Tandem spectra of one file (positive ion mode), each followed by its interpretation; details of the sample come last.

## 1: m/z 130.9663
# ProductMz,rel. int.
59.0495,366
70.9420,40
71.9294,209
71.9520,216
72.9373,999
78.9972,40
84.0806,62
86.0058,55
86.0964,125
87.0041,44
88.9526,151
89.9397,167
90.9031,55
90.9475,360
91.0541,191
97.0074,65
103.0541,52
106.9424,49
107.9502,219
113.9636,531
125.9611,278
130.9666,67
Likely inorganic or metal-containing ion. Confidence 0.80. RT = 181 s

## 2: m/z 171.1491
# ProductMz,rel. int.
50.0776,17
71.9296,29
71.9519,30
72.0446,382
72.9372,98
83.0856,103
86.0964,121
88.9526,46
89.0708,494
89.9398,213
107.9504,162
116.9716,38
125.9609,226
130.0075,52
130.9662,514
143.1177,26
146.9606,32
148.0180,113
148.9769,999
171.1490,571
Best ion formula, uncertain: C9H19N2O+. Some main peaks are unassigned, so the spectrum may be mixed. RT = 183 s

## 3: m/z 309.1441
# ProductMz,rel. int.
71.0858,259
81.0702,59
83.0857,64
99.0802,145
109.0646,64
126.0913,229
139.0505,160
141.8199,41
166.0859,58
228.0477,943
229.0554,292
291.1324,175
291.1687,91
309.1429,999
The ion is C15H21N2O5+. A better scan would help confirm this. RT = 187 s

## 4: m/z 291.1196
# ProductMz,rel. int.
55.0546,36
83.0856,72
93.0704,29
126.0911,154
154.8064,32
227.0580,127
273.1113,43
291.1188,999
Best ion formula, uncertain: C14H20NaO5+. A better scan would help confirm this. RT = 195 s

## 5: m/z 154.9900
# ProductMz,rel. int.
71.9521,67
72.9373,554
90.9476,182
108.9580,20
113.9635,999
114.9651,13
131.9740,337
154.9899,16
Likely inorganic or metal-containing ion. Confidence 0.80. RT = 207 s

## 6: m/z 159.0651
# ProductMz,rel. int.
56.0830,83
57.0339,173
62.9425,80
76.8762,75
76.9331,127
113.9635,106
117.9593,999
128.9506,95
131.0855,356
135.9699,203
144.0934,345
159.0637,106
Best ion formula, uncertain: C7H11O4+. A better scan would help confirm this. RT = 180 s

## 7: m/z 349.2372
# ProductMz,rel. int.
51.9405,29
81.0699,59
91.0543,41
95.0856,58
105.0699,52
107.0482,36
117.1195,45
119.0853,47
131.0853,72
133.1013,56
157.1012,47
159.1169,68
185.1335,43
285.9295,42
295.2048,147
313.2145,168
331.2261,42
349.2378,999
The ion is C21H33O4+. Class: Steroids and steroid derivatives. Confidence 0.99. RT = 179 s.
Peak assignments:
- 81.0699 C6H9+
- 91.0543 C7H7+
- 95.0856 C7H11+
- 105.0699 C8H9+
- 107.0482 C7H7O+
- 119.0853 C9H11+
- 131.0853 C10H11+
- 133.1013 C10H13+
- 157.1012 C12H13+
- 159.1169 C12H15+
- 295.2048 C21H27O+ loss of 3 H2O
- 331.2261 C21H31O3+ loss of H2O
- 349.2378 C21H33O4+ (precursor)

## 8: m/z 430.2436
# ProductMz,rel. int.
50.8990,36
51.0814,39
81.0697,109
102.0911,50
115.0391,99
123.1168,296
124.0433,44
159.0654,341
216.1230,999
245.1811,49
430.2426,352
Likely COC(=O)CCC(=O)OCCN1C(C)(C)CC(OC(=O)CCC(=O)OC)CC1(C)C (C21H35NO8, [M+H]+). Class: Carboxylic acids and derivatives. Confidence 0.76. RT = 187 s.
Ranked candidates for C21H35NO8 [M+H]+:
- COC(=O)CCC(=O)OCCN1C(C)(C)CC(OC(=O)CCC(=O)OC)CC1(C)C 0.76
- other 0.24
Peak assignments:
- 81.0697 C6H9+
- 102.0911 C5H12NO+
- 115.0391 C5H7O3+
- 123.1168 C9H15+
- 159.0654 C7H11O4+
- 216.1230 C10H18NO4+
- 430.2426 C21H36NO8+ (precursor)

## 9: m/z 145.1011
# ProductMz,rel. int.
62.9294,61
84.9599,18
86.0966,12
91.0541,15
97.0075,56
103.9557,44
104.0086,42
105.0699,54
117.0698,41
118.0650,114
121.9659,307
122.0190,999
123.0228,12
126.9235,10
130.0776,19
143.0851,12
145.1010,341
Best ion formula, uncertain: C11H13+. Possibly formed in the source. Some main peaks are unassigned, so the spectrum may be mixed. RT = 179 s

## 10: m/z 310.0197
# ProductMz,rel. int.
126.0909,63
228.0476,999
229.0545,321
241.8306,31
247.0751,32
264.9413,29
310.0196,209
Best ion formula, uncertain: C13H12NO4S2+. Confidence 0.69. RT = 188 s.
Peak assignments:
- 228.0476 C13H10NOS+ loss of H2O3S
- 229.0545 C13H11NOS+•
- 310.0196 C13H12NO4S2+ (precursor)

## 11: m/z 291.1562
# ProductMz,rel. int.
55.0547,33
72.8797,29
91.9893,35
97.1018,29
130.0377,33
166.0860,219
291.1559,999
Best ion formula, uncertain: C15H24NaO4+. A better scan would help confirm this. RT = 188 s

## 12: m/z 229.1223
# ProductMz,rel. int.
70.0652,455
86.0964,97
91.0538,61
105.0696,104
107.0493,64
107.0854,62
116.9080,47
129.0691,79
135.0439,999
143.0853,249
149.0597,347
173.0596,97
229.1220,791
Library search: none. No formula scored well. Small ions: 143.0853 C11H11+, 107.0854 C8H11+, 107.0493 C7H7O+, 105.0696 C8H9+, 91.0538 C7H7+, 86.0964 C5H12N+, 70.0652 C4H8N+. RT = 181 s

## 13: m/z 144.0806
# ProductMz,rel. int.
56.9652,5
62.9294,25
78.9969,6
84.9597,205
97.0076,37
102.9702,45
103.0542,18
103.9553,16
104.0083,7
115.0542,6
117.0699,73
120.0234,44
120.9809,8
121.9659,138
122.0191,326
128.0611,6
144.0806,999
The ion is C10H10N+. Possibly formed in the source. RT = 196 s

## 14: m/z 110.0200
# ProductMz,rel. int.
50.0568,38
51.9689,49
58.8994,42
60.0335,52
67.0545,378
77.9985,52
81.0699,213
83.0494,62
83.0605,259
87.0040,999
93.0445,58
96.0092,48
Reads as magnesium adduct ion (MgC2H4N3O+). A better scan would help confirm this. Confidence 0.90. RT = 184 s

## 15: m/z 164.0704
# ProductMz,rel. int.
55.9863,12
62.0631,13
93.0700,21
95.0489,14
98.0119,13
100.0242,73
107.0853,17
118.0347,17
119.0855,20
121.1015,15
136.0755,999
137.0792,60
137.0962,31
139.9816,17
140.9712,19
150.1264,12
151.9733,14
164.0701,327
The ion is C9H10NO2+. A better scan would help confirm this. Confidence 0.98. RT = 205 s.
Ranked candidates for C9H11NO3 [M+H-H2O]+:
- Tyrosine, NC(Cc1ccc(O)cc1)C(=O)O 0.27
- other 0.73
Peak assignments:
- 136.0755 C8H10NO+ loss of CO
- 164.0701 C9H10NO2+ (precursor)

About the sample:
Species: Rattus
Acquired on: Q Exactive
Preparation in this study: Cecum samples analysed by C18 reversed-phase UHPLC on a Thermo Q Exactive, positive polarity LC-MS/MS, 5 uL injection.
Method: C18 reversed-phase UHPLC, Q Exactive, positive mode
Material: cecum
Title: SEED - Rat Cecum
MassIVE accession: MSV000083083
